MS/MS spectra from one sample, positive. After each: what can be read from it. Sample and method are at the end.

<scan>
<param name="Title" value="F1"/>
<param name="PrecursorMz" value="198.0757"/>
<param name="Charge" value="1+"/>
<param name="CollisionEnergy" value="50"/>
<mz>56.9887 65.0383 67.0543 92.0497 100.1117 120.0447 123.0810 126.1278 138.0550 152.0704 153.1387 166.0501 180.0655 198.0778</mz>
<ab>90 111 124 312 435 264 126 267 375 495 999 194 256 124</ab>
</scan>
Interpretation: Ion C9H12NO4+, likely [M+H]+ of C9H11NO4; structure open. Eluted at 1.0 min.
Peak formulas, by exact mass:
  198.0778 C9H12NO4+ (precursor)
  180.0655 C9H10NO3+ loss of H2O
  166.0501 C8H8NO3+ loss of CH4O
  152.0704 C8H10NO2+ loss of CH2O2
  138.0550 C7H8NO2+ loss of C2H4O2
  123.0810 C8H11O+ loss of CHNO3
  120.0447 C7H6NO+ loss of C2H6O3
  92.0497 C6H6N+
  67.0543 C5H7+
  65.0383 C5H5+

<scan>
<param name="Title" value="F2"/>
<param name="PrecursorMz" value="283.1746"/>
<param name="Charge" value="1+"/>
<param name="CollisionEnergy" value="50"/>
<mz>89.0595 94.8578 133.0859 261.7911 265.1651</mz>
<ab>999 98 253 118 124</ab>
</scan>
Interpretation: Tentatively Hexaethylene glycol, OCCOCCOCCOCCOCCOCCO (C12H26O7, [M+H]+). Class: Organooxygen compounds. Eluted at 1.0 min.
Peak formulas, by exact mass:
  265.1651 C12H25O6+ loss of H2O
  133.0859 C6H13O3+
  89.0595 C4H9O2+
Ranked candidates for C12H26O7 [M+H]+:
  Hexaethylene glycol, OCCOCCOCCOCCOCCOCCO: 0.60
  not listed: 0.40

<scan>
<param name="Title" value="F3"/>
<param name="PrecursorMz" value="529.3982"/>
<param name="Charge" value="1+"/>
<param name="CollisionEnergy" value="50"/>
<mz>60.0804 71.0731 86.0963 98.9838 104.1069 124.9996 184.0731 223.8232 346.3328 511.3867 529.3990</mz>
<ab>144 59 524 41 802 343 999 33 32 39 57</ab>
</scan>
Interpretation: Formula candidates: C25H58N2O7P+, score 0.50. Fragments with one fitting formula: 104.1069 C5H14NO+, 86.0963 C5H12N+, 60.0804 C3H10N+. Eluted at 1.0 min.

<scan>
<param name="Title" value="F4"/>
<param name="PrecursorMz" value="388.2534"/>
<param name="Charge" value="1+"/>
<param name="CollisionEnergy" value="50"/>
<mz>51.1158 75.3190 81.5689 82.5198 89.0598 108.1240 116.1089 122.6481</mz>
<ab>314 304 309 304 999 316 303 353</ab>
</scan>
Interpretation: Likely Octaethylene glycol, OCCOCCOCCOCCOCCOCCOCCOCCO (C16H34O9, [M+NH4]+). Much of the strong signal is not assigned to this ion. Eluted at 1.0 min.

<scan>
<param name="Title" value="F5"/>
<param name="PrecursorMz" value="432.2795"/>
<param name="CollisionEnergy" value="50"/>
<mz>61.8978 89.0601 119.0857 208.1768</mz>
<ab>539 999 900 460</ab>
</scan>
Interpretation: Composition C18H42NO10+; not identified further. This scan alone may not settle the call. The spectrum may be mixed. Eluted at 1.0 min.
Peak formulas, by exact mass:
  119.0857 C9H11+
  89.0601 C4H9O2+

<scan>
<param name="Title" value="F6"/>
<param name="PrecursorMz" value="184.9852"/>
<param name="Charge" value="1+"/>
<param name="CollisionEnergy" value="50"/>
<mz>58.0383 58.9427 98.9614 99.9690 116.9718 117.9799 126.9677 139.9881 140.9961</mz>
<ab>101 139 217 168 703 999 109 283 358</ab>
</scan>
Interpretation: Reads as inorganic or metal-containing ion. Eluted at 1.0 min.

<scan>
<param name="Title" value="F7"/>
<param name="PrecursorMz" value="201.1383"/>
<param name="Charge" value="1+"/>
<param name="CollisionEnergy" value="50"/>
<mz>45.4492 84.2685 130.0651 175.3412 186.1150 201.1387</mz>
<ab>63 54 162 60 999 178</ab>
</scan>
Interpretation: Ion C13H17N2+, likely [M+H]+ of C13H16N2; structure open. Eluted at 1.0 min.
Peak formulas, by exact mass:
  201.1387 C13H17N2+ (precursor)
  186.1150 C12H14N2+•
  130.0651 C9H8N+ loss of C4H9N

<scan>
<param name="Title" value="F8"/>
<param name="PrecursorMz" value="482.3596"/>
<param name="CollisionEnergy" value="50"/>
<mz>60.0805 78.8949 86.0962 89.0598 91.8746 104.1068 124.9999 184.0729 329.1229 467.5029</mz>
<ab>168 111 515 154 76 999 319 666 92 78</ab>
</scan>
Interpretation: Ion C24H53NO6P+, likely [M+H]+ of C24H52NO6P; structure open. Class: Glycerophospholipids. The spectrum may be mixed. Eluted at 1.0 min.
Peak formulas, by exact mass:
  184.0729 C5H15NO4P+
  124.9999 C2H6O4P+
  104.1068 C5H14NO+
  86.0962 C5H12N+
  60.0805 C3H10N+

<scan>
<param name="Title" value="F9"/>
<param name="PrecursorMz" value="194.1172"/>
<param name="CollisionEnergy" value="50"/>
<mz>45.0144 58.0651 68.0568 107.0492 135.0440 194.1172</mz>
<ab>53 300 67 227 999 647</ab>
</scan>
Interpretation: Neutral losses: C3H9N to 135.0440. Fragments with one fitting formula: 107.0492 C7H7O+, 58.0651 C3H8N+. Eluted at 1.0 min.

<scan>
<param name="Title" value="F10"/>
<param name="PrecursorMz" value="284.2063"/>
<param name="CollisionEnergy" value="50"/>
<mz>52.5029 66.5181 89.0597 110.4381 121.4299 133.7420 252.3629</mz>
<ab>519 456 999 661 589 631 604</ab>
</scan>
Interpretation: Composition C12H30NO6+; not identified further. This scan alone may not settle the call. Much of the strong signal is not assigned to this ion. Eluted at 1.0 min.

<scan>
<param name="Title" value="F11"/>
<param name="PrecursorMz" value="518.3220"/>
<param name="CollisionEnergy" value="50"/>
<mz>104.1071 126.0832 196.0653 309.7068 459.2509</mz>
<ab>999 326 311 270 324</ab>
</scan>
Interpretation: Probably LPC 16:0, C24H50NO7P, as [M+Na]+. Another ion of the same compound would help confirm this. Eluted at 1.0 min.
Peak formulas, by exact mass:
  104.1071 C5H14NO+

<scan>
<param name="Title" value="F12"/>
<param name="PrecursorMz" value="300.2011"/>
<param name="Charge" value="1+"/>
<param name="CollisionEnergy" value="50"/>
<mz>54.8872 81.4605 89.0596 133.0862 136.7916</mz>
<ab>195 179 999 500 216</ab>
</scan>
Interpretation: Hexaethylene glycol, OCCOCCOCCOCCOCCOCCO; C12H26O7, [M+NH4]+. No standard was run. Class: Organooxygen compounds. Eluted at 1.0 min.
Peak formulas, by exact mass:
  133.0862 C6H13O3+ (piece *CCOCCOCCO)
  89.0596 C4H9O2+ (piece *CCOCCO)
Ranked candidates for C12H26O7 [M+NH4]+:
  Hexaethylene glycol, OCCOCCOCCOCCOCCOCCO: 0.92
  not listed: 0.08

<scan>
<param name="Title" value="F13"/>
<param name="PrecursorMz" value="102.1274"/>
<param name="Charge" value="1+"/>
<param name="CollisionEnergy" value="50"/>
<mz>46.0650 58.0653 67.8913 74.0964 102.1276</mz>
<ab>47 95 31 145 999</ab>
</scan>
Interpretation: Tentatively Triethylamine, CCN(CC)CC or a related isomer (C6H15N, [M+H]+). Class: Organonitrogen compounds. Eluted at 1.0 min.
Peak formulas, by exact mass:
  102.1276 C6H16N+ (precursor)
  74.0964 C4H12N+ loss of C2H4
  58.0653 C3H8N+ loss of C3H8
  46.0650 C2H8N+ loss of C4H8
Ranked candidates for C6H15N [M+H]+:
  Triethylamine, CCN(CC)CC: 0.48
  not listed: 0.52

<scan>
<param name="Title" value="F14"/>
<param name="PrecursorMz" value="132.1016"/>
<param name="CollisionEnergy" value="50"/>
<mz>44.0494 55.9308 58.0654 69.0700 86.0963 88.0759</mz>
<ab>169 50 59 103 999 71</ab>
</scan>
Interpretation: [M+H]+ of C6H13NO2; probably Leucine, CC(C)CC(N)C(=O)O or a near isomer. Class: Carboxylic acids and derivatives. Eluted at 1.0 min.
Peak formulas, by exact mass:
  88.0759 C4H10NO+ loss of C2H4O
  86.0963 C5H12N+ loss of CH2O2
  69.0700 C5H9+ loss of CH5NO2
  58.0654 C3H8N+ loss of C3H6O2
  44.0494 C2H6N+ loss of C4H8O2
Ranked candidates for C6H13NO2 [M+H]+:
  Leucine, CC(C)CC(N)C(=O)O: 0.40
  not listed: 0.60

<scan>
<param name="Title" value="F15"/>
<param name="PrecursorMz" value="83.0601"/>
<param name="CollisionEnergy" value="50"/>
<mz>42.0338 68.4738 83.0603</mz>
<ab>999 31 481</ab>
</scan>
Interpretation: Composition C4H7N2+; not identified further. This scan alone may not settle the call. Eluted at 1.0 min.
Peak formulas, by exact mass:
  83.0603 C4H7N2+ (precursor)
  42.0338 C2H4N+ loss of C2H3N

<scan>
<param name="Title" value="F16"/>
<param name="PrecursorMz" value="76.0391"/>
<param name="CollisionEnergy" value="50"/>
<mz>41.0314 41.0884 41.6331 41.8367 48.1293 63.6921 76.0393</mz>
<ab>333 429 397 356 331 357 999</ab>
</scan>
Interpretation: Best ion formula, uncertain: C2H6NO2+. This scan alone may not settle the call. Much of the strong signal is not assigned to this ion. Eluted at 1.0 min.

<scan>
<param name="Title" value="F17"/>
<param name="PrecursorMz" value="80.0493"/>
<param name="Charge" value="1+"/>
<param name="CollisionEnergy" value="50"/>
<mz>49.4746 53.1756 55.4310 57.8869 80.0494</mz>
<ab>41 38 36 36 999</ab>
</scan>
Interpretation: Best ion formula, uncertain: C5H6N+. This scan alone may not settle the call. Eluted at 1.0 min.

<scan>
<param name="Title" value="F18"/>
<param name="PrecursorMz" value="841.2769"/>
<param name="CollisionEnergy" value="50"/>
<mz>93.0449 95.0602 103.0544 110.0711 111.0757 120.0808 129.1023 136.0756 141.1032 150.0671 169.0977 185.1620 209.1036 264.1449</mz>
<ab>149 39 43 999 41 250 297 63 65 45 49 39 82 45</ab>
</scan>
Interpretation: Fragments with one fitting formula: 136.0756 C8H10NO+, 129.1023 C6H13N2O+, 120.0808 C8H10N+, 110.0711 C5H8N3+, 93.0449 C5H5N2+. The spectrum may be mixed. Eluted at 1.0 min.

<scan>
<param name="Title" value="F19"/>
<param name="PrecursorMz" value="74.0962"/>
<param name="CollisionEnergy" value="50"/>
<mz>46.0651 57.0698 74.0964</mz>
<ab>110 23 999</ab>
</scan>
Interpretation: Composition C4H12N+; not identified further. Class: Organonitrogen compounds. Possibly formed in the source. Eluted at 1.0 min.
Peak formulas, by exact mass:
  74.0964 C4H12N+ (precursor)
  57.0698 C4H9+ loss of NH3
  46.0651 C2H8N+ loss of C2H4

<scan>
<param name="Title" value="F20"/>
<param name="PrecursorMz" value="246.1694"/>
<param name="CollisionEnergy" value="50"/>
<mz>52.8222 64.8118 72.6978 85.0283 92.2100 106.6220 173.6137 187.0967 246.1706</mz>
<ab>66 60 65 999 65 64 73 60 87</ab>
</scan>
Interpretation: Composition C12H24NO4+; not identified further. Eluted at 1.0 min.
Peak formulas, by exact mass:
  246.1706 C12H24NO4+ (precursor)
  187.0967 C9H15O4+ loss of C3H9N
  85.0283 C4H5O2+

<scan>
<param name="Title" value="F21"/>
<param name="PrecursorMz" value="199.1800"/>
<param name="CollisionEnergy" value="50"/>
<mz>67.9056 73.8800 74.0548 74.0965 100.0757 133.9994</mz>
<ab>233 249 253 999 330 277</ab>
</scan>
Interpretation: Best ion formula, uncertain: C11H23N2O+. Eluted at 1.0 min.
Peak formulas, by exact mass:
  100.0757 C5H10NO+ loss of C6H13N
  74.0965 C4H12N+
Ranked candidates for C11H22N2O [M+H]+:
  3-cyclohexyl-1,1-diethylurea, CCN(CC)C(=O)NC1CCCCC1: 0.27
  not listed: 0.73

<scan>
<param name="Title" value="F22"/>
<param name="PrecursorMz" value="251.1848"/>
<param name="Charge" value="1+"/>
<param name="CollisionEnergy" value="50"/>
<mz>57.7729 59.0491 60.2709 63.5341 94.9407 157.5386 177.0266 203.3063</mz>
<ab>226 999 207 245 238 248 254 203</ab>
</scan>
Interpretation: Best ion formula, uncertain: C12H27O5+. Much of the strong signal is not assigned to this ion. Eluted at 1.0 min.

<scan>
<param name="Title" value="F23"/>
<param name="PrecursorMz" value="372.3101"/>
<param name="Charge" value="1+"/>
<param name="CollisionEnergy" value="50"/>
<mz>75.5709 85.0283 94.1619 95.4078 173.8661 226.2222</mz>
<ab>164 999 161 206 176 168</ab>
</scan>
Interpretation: Best ion formula, uncertain: C21H42NO4+. Class: Fatty Acyls. Eluted at 1.0 min.
Peak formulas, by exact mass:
  85.0283 C4H5O2+

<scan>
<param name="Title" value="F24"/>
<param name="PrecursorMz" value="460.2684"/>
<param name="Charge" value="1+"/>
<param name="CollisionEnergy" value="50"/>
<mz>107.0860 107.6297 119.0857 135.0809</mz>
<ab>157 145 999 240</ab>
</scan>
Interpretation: Best ion formula, uncertain: C26H38NO6+. This scan alone may not settle the call. Eluted at 1.0 min.
Peak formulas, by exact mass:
  135.0809 C9H11O+
  119.0857 C9H11+
  107.0860 C8H11+

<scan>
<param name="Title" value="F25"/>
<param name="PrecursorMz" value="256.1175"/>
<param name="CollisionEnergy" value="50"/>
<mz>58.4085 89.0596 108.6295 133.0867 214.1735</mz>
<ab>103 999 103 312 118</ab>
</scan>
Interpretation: Best ion formula, uncertain: C12H18NO5+. The spectrum may be mixed. Eluted at 1.0 min.
Peak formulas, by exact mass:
  133.0867 C6H13O3+
  89.0596 C4H9O2+
Ranked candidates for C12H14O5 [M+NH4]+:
  CC=CC1=C(OC)C(=O)C(OC)=C(OC)C1=O: 0.17
  not listed: 0.83

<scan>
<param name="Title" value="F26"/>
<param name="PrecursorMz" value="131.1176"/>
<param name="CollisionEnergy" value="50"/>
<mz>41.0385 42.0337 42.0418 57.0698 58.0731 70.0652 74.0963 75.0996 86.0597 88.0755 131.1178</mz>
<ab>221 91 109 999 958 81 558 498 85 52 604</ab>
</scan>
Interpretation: Ion C6H15N2O+, likely [M+H]+ of C6H14N2O; structure open. The spectrum may be mixed. Eluted at 1.0 min.
Peak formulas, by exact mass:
  131.1178 C6H15N2O+ (precursor)
  88.0755 C4H10NO+ loss of C2H5N
  86.0597 C4H8NO+ loss of C2H7N
  74.0963 C4H12N+ loss of C2H3NO
  70.0652 C4H8N+ loss of C2H7NO
  57.0698 C4H9+ loss of C2H6N2O
  42.0337 C2H4N+ loss of C4H11NO
  41.0385 C3H5+ loss of C3H10N2O

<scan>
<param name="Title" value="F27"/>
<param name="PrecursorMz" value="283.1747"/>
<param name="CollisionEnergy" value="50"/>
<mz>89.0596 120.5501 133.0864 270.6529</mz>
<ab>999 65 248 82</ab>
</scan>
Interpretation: Hexaethylene glycol, OCCOCCOCCOCCOCCOCCO; C12H26O7, [M+H]+. No standard was run. Class: Organooxygen compounds. Eluted at 1.1 min.
Peak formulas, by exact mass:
  133.0864 C6H13O3+ (piece *CCOCCOCCO)
  89.0596 C4H9O2+ (piece *CCOCCO)
Ranked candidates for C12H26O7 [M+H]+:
  Hexaethylene glycol, OCCOCCOCCOCCOCCOCCO: 0.94
  not listed: 0.06

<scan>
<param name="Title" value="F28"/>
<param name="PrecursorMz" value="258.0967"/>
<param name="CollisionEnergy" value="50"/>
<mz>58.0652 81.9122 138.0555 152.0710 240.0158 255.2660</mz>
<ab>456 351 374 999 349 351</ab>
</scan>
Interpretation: Best ion formula, uncertain: C11H16NO6+. This scan alone may not settle the call. Eluted at 1.1 min.
Peak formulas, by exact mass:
  152.0710 C8H10NO2+
  138.0555 C7H8NO2+
  58.0652 C3H8N+

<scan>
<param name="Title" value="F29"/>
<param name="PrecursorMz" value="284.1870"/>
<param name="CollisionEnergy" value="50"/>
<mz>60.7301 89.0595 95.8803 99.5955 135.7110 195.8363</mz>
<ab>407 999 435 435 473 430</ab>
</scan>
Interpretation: Best ion formula, uncertain: C12H28NO6+. The selected precursor is its M+2 isotope peak. The spectrum may be mixed. Eluted at 1.1 min.

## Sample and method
Organism or sample type: Homo sapiens (uninfected)
MS platform: Thermo Orbitrap Exploris 240
Material: red blood cells
Time: 12 h
Health: uninfected
Treatment: vehicle (DMSO)
Sample: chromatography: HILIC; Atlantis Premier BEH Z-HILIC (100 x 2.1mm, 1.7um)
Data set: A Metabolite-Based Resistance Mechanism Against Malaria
